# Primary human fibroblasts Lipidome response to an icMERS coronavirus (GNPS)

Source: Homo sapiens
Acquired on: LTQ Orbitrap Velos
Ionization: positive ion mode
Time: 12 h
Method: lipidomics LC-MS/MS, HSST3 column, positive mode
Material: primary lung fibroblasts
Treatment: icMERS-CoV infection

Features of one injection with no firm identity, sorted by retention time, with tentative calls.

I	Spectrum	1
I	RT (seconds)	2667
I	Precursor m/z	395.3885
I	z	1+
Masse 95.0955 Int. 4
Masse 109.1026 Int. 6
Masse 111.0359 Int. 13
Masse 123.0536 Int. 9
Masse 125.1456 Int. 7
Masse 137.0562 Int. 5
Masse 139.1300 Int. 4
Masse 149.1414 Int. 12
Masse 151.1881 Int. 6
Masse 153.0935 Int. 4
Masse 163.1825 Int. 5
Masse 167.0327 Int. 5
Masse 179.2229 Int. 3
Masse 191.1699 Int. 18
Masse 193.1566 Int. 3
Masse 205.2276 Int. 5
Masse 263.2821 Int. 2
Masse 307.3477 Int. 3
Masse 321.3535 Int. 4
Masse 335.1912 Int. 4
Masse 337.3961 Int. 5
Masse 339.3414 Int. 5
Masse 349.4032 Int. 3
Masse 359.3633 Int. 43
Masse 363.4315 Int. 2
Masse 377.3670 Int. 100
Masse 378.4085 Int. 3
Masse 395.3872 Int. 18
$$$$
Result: Ion formula C26H51O2+; adduct and structure open. A better scan would help confirm this. Much of the strong signal is not assigned to this ion.

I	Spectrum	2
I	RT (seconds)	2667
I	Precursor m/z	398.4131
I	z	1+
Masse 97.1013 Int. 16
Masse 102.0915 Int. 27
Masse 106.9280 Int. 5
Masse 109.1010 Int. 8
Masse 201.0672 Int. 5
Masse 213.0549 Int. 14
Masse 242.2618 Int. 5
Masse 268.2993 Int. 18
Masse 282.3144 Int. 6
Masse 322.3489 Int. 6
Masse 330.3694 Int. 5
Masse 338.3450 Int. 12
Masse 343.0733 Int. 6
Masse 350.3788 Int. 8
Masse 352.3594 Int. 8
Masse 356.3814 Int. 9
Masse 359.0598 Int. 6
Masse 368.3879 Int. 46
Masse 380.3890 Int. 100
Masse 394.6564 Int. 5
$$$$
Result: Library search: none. No formula scored well. By mass alone: 109.1010 C8H13+, 97.1013 C7H13+.

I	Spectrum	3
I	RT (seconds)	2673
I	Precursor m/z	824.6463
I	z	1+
Masse 227.1815 Int. 66
Masse 255.2679 Int. 100 C17H35O+
Masse 299.3362 Int. 3
Masse 359.3416 Int. 4
Masse 387.3712 Int. 4
Masse 624.6264 Int. 4
Masse 765.7084 Int. 7
Masse 806.7642 Int. 5
Masse 807.7686 Int. 5
$$$$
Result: Likely formula C44H86O12 ([M+NH4]+, ion C44H90NO12+). Class: Glycerolipids. A better scan would help confirm this.
Structure candidates for C44H86O12 [M+NH4]+, most likely first: CCCCCCCCCCCCCC(=O)OCCOCCOCCOCCOCCOCCOCCOCCOCCOC(=O)CCCCCCCCCCC (in silico), p=19%; something else, p=81%

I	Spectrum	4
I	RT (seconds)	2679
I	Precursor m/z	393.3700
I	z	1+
Masse 95.0856 Int. 63 C7H11+
Masse 97.1012 Int. 45 C7H13+
Masse 109.1012 Int. 93 C8H13+
Masse 111.1168 Int. 45 C8H15+
Masse 113.0597 Int. 27 C6H9O2+
Masse 121.1011 Int. 15 C9H13+
Masse 123.1168 Int. 88 C9H15+
Masse 137.0959 Int. 20 C9H13O+
Masse 137.1323 Int. 100 C10H17+
Masse 141.0909 Int. 22 C8H13O2+
Masse 151.1116 Int. 14 C10H15O+
Masse 151.1480 Int. 49 C11H19+
Masse 155.1065 Int. 15 C9H15O2+
Masse 165.1272 Int. 24 C11H17O+
Masse 165.1636 Int. 36 C12H21+
Masse 179.1429 Int. 21 C12H19O+
Masse 179.1793 Int. 30 C13H23+
Masse 183.1377 Int. 62 C11H19O2+
Masse 189.1635 Int. 15 C14H21+
Masse 193.1946 Int. 14 C14H25+
Masse 197.1532 Int. 16 C12H21O2+
Masse 207.1741 Int. 21 C14H23O+
Masse 221.1897 Int. 19 C15H25O+
Masse 249.2207 Int. 18 C17H29O+
Masse 291.2682 Int. 15 C20H35O+
Masse 357.3508 Int. 16 C26H45+ (loss of 2 H2O)
Masse 375.3615 Int. 45 C26H47O+ (loss of H2O)
Masse 393.3729 Int. 54 C26H49O2+ (precursor)
$$$$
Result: Tentative composition C26H49O2+.

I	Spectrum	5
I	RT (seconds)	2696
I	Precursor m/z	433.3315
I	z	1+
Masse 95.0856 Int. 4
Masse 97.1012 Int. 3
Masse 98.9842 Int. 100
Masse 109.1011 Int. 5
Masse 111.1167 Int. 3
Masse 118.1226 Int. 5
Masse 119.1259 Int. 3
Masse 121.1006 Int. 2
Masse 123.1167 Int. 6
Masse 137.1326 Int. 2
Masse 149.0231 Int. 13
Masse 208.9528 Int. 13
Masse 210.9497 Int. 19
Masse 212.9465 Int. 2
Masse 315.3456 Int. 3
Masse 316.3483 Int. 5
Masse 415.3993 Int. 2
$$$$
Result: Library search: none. No formula scored well. By mass alone: 123.1167 C9H15+, 118.1226 C6H16NO+, 109.1011 C8H13+.

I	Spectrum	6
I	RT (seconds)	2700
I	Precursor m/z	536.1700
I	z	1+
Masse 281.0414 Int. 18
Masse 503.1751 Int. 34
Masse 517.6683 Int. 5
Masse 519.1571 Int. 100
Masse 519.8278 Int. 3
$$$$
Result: Likely siloxane background ion. A better scan would help confirm this.

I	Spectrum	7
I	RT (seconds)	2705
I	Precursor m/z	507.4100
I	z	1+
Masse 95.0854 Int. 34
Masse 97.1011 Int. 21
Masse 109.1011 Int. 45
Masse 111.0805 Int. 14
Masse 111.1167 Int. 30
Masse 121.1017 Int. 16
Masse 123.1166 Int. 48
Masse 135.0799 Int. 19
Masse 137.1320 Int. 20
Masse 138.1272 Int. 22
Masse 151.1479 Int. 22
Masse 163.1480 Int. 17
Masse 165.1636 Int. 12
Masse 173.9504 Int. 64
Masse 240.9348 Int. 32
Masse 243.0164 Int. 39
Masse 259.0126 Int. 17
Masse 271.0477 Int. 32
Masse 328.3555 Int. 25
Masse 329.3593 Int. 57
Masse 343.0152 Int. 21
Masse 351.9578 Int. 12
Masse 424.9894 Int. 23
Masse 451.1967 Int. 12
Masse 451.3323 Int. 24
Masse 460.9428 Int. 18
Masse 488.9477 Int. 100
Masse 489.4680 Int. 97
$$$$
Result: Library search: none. No formula scored well. By mass alone: 163.1480 C12H19+, 121.1017 C9H13+, 111.1167 C8H15+, 109.1011 C8H13+, 97.1011 C7H13+, 95.0854 C7H11+.

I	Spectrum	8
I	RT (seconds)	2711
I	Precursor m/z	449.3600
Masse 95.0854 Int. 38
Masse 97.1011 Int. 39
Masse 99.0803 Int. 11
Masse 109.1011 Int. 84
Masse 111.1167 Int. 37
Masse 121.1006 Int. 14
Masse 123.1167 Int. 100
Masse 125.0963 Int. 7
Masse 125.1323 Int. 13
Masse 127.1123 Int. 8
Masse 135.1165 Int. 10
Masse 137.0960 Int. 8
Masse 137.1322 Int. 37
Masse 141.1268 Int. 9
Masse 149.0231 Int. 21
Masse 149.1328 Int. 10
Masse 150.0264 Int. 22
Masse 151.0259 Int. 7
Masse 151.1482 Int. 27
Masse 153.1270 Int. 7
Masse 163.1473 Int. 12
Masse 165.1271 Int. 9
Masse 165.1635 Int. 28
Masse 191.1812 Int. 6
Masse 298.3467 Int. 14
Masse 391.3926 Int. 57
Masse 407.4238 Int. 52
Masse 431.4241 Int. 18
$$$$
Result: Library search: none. No formula scored well. By mass alone: 151.1482 C11H19+, 149.1328 C11H17+, 125.1323 C9H17+, 123.1167 C9H15+, 111.1167 C8H15+, 109.1011 C8H13+, 97.1011 C7H13+, 95.0854 C7H11+.

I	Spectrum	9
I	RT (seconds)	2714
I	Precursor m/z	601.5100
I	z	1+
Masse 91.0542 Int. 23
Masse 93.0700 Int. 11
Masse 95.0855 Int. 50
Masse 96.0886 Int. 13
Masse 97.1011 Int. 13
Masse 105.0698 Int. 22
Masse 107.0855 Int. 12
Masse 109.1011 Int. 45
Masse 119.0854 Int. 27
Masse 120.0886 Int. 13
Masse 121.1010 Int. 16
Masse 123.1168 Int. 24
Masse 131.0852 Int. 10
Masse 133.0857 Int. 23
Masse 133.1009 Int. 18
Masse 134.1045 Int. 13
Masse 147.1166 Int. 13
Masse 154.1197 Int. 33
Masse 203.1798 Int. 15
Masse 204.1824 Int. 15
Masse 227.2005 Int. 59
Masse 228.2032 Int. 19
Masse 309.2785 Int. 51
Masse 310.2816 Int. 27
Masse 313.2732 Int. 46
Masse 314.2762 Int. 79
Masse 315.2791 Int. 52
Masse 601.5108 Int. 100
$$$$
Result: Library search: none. No formula scored well. By mass alone: 123.1168 C9H15+, 121.1010 C9H13+, 119.0854 C9H11+, 109.1011 C8H13+, 107.0855 C8H11+, 105.0698 C8H9+, 97.1011 C7H13+, 95.0855 C7H11+, 93.0700 C7H9+, 91.0542 C7H7+. Often a marker: 91.0542 (benzyl or tropylium); isomers are possible.

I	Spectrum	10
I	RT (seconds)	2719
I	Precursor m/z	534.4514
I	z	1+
Masse 95.0859 Int. 26 C7H11+
Masse 109.1015 Int. 39 C8H13+
Masse 123.1166 Int. 50 C9H15+
Masse 137.1325 Int. 21 C10H17+
Masse 171.1376 Int. 91 C10H19O2+
Masse 185.1543 Int. 19 C11H21O2+
Masse 199.1689 Int. 100 C12H23O2+
Masse 215.8326 Int. 18
Masse 216.7740 Int. 18
Masse 227.2013 Int. 22 C14H27O2+
Masse 255.2315 Int. 68 C16H31O2+
Masse 259.3148 Int. 17
Masse 264.2689 Int. 37 C18H34N+
Masse 341.8152 Int. 18
Masse 448.9517 Int. 16
Masse 465.9219 Int. 15
Masse 474.8722 Int. 32
Masse 492.8689 Int. 21
$$$$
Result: Tentative composition C33H60NO4+. A better scan would help confirm this.

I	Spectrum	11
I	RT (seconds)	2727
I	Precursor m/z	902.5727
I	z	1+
Masse 109.8934 Int. 4
Masse 115.1366 Int. 4
Masse 168.1059 Int. 5
Masse 174.0604 Int. 5
Masse 184.0727 Int. 36 C5H15NO4P+
Masse 190.8603 Int. 5
Masse 227.2001 Int. 16 C14H27O2+
Masse 231.9928 Int. 4
Masse 250.9111 Int. 4
Masse 274.0177 Int. 4
Masse 286.9898 Int. 100
Masse 305.0001 Int. 12
Masse 307.1039 Int. 5 C12H19O9+
Masse 405.7165 Int. 5
Masse 613.6243 Int. 4 C43H81O+
Masse 647.2390 Int. 6
Masse 741.4383 Int. 8
Masse 774.4498 Int. 5 C39H69NO12P+
Masse 793.9880 Int. 5
$$$$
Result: Tentative composition C47H85NO13P+. A better scan would help confirm this.

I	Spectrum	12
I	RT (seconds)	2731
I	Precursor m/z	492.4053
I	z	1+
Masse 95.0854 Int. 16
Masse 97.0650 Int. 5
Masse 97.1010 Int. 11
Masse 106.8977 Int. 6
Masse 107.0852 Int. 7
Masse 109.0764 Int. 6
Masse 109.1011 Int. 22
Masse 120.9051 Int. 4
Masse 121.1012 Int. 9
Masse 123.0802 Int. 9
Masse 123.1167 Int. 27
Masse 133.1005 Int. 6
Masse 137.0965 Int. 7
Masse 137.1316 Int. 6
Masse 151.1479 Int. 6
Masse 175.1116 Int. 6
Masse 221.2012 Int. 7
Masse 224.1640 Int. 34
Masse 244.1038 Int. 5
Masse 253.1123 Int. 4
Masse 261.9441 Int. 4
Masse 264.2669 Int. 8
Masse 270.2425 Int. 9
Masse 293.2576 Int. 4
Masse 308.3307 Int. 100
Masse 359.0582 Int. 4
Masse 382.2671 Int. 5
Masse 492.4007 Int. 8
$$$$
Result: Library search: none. Ranked ion formulas (unconfirmed): C30H54NO4+, score 0.60. Top candidate: [M+H]+ of C30H53NO4. Assuming C30H54NO4+: fragments: 308.3307 C21H42N+, 270.2425 C16H32NO2+, 264.2669 C18H34N+, 224.1640 C13H22NO2+, 175.1116 C12H15O+, 151.1479 C11H19+, 137.1316 C10H17+, 137.0965 C9H13O+, 133.1005 C10H13+, 123.1167 C9H15+, 123.0802 C8H11O+, 121.1012 C9H13+, 109.1011 C8H13+, 107.0852 C8H11+, 97.1010 C7H13+, 97.0650 C6H9O+, 95.0854 C7H11+.

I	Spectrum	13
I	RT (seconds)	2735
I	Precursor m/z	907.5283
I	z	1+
Masse 282.9985 Int. 19
Masse 625.6461 Int. 11
Masse 647.5963 Int. 100 C42H79O4+
Masse 648.2891 Int. 3
Masse 665.5955 Int. 4
$$$$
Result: Likely formula C47H81O13P ([M+Na]+, ion C47H81NaO13P+). Class: Glycerophospholipids. A better scan would help confirm this.

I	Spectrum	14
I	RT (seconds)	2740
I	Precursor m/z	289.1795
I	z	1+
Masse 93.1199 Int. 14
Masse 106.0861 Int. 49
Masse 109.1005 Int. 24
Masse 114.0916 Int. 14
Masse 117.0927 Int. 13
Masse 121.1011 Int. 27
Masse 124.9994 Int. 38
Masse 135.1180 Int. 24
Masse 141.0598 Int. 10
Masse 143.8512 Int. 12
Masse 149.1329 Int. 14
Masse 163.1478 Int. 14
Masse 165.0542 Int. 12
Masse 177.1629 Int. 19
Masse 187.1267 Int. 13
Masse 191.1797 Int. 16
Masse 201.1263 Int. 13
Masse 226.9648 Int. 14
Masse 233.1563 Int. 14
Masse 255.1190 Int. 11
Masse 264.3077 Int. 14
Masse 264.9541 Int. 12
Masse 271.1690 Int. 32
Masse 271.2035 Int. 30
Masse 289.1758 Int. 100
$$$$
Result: Tentative composition C18H25O3+.

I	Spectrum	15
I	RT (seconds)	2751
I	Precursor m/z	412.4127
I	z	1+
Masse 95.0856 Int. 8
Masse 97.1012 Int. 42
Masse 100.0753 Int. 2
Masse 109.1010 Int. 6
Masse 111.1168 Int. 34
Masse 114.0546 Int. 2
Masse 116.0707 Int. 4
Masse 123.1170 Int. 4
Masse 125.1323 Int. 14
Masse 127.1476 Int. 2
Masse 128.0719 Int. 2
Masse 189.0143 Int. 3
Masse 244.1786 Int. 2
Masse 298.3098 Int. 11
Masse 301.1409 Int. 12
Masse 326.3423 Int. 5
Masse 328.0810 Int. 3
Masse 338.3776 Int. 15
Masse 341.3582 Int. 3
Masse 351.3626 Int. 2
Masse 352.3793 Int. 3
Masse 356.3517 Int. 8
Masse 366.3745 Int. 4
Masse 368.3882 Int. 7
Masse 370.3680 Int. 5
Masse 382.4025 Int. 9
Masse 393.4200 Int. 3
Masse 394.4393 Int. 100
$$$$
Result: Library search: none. No formula scored well. By mass alone: 125.1323 C9H17+, 111.1168 C8H15+, 109.1010 C8H13+, 97.1012 C7H13+, 95.0856 C7H11+.
